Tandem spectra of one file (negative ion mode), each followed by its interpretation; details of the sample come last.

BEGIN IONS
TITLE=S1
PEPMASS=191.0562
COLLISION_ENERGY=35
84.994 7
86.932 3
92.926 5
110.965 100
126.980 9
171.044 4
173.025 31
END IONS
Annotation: Tentative composition C7H11O6-. Some main peaks are unassigned, so the spectrum may be mixed. The spectrum may be mixed. tR 1033 s.

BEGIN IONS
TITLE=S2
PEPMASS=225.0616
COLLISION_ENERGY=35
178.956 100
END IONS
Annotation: Tentative composition C7H13O8-. This scan alone may not settle the call. Some main peaks are unassigned, so the spectrum may be mixed. tR 964 s.

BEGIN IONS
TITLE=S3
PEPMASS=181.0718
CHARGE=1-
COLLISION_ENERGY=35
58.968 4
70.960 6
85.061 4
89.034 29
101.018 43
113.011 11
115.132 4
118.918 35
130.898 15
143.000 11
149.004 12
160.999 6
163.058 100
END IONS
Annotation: Ion formula C6H13O6-; adduct and structure open. Some main peaks are unassigned, so the spectrum may be mixed. tR 1032 s.

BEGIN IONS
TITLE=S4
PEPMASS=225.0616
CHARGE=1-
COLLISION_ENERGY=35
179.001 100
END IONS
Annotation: Tentative composition C7H13O8-. Some main peaks are unassigned, so the spectrum may be mixed. tR 988 s.

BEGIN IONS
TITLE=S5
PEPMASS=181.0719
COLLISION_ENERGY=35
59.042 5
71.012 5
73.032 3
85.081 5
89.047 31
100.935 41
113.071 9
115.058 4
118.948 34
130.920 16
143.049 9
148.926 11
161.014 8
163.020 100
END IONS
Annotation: Tentative composition C6H13O6-. This scan alone may not settle the call. Some main peaks are unassigned, so the spectrum may be mixed. tR 997 s.

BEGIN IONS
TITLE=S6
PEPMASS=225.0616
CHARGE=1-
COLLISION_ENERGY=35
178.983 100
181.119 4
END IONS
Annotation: Ion formula C7H13O8-; adduct and structure open. This scan alone may not settle the call. Some main peaks are unassigned, so the spectrum may be mixed. tR 1020 s.

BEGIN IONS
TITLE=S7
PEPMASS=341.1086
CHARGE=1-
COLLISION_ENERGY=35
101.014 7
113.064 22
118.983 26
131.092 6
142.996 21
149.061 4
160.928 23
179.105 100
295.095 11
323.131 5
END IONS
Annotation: Tentative composition C12H21O11-. This scan alone may not settle the call. Some main peaks are unassigned, so the spectrum may be mixed. tR 1005 s.

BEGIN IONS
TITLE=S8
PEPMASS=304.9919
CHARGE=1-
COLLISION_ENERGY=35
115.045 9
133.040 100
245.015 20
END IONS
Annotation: Likely inorganic or metal-containing ion. This scan alone may not settle the call. Estimated probability 0.78. tR 1013 s.

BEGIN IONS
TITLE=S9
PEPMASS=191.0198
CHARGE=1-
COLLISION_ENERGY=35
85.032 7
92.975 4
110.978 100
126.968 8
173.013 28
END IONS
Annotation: Tentative composition C6H7O7-. This scan alone may not settle the call. Some main peaks are unassigned, so the spectrum may be mixed. tR 1028 s.

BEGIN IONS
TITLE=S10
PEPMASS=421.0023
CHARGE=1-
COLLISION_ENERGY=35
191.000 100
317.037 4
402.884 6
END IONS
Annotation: Ranked ion formulas (unconfirmed): C13H15N2O8P2S- 0.08. tR 972 s.

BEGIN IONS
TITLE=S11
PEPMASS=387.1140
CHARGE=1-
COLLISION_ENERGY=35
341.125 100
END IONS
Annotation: Ion formula C13H23O13-; adduct and structure open. This scan alone may not settle the call. Some main peaks are unassigned, so the spectrum may be mixed. tR 1048 s.

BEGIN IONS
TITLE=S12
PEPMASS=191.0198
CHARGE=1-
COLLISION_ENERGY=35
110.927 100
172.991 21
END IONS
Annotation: Tentative composition C6H7O7-. This scan alone may not settle the call. Some main peaks are unassigned, so the spectrum may be mixed. tR 967 s.

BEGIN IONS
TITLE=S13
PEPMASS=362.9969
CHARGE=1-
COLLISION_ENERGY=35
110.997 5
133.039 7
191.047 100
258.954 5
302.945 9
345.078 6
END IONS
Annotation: Likely inorganic or metal-containing ion. This scan alone may not settle the call. Estimated probability 0.78. tR 987 s.

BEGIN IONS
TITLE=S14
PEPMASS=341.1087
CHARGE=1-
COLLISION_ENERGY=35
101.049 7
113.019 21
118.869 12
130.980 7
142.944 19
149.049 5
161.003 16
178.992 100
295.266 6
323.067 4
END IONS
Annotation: Tentative composition C12H21O11-. This scan alone may not settle the call. Some main peaks are unassigned, so the spectrum may be mixed. tR 1041 s.

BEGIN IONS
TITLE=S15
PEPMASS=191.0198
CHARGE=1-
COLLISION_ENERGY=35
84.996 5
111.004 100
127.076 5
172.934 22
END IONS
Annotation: Tentative composition C6H7O7-. This scan alone may not settle the call. Some main peaks are unassigned, so the spectrum may be mixed. tR 997 s.

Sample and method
Listed for the study as a whole: Petroselinum crispum, blank sample
Mass spectrometer: LTQ-FT (Thermo Fisher Scientific)
Sample metadata: organism: Petroselinum crispum; tissue: shoot; treatment: greenhouse grown, 15N labeled; cultivar: Paramount
Dataset: LC-MS analysis of parsley
